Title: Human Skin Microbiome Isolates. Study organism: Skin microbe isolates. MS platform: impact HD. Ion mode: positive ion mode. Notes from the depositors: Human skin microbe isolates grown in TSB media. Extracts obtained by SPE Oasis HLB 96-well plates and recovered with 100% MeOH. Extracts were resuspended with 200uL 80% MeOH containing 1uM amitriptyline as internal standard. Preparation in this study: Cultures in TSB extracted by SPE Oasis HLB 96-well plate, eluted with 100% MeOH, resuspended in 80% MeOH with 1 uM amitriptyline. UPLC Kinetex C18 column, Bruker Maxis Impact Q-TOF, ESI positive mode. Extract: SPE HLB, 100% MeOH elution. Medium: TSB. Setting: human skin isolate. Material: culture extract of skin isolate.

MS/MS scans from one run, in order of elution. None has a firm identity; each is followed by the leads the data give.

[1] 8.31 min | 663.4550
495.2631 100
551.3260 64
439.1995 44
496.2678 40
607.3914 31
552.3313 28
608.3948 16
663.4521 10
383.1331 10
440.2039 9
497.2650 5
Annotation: The ion is C42H64O4P+. This scan alone may not settle the call.

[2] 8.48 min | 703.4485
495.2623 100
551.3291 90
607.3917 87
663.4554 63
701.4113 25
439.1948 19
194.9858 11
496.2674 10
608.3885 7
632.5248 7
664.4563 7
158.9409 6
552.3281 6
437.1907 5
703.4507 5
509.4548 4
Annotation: Best ion formula, uncertain: C42H65NaO5P+.
Peak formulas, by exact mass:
495.2623 = C28H41NaO4P+
551.3291 = C34H48O4P+
607.3917 = C38H56O4P+ loss of C4H9NaO
663.4554 = C42H64O4P+ loss of HNaO
703.4507 = precursor

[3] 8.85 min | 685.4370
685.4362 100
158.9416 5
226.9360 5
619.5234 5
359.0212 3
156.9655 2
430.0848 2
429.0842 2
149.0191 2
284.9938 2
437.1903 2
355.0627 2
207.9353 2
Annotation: The ion is C42H63NaO4P+. This ion alone may not settle the call.

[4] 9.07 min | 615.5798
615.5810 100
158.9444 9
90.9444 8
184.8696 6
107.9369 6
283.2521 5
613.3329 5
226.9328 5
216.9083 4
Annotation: Likely inorganic or metal-containing ion.

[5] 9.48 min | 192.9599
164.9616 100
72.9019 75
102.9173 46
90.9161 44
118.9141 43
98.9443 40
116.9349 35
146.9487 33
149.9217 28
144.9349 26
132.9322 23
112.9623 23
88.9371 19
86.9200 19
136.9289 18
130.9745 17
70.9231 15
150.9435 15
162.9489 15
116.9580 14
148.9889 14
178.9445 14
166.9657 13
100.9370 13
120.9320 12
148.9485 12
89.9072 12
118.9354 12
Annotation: Likely inorganic or metal-containing ion.

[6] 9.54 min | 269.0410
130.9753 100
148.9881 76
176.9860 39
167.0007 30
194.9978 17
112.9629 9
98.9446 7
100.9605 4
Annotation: Likely inorganic or metal-containing ion.

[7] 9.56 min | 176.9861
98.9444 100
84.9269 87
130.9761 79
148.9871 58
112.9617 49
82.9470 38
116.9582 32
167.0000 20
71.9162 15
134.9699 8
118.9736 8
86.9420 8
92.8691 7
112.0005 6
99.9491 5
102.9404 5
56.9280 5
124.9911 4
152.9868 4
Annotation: Likely inorganic or metal-containing ion.

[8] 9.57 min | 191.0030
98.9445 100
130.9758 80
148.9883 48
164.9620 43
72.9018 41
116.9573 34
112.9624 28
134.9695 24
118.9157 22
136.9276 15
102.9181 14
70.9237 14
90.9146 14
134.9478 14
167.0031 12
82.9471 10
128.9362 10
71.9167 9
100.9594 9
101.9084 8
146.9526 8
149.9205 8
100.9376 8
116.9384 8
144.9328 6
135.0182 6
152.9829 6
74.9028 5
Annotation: Likely inorganic or metal-containing ion.

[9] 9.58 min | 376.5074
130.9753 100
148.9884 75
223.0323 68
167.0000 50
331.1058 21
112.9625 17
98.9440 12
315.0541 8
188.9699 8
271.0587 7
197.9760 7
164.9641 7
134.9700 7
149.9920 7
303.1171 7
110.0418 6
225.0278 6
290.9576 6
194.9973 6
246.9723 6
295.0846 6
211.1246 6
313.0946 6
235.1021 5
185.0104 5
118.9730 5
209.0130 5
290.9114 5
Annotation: Likely inorganic or metal-containing ion. This scan alone may not settle the call.

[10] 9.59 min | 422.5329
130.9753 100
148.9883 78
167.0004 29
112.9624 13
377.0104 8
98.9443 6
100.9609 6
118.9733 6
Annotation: Likely inorganic or metal-containing ion.

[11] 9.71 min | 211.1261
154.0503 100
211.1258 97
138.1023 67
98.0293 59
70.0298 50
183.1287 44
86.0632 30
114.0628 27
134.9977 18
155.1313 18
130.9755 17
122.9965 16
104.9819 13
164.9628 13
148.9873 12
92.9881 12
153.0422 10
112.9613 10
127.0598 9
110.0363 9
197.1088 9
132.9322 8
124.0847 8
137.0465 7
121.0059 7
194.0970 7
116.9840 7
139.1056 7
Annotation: No confident formula. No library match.

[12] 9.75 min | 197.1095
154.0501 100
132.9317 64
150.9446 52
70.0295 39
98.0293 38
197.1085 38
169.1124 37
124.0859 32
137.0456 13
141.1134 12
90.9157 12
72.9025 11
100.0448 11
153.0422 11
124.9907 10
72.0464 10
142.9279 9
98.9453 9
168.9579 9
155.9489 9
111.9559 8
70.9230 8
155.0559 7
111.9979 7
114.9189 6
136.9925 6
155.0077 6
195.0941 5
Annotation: Likely inorganic or metal-containing ion. This scan alone may not settle the call.

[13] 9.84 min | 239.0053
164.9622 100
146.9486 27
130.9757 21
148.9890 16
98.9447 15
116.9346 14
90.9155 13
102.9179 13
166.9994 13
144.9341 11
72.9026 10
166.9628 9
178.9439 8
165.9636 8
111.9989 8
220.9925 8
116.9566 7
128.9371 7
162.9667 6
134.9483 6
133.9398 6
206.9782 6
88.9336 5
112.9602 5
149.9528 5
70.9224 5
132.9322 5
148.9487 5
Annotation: Likely inorganic or metal-containing ion.
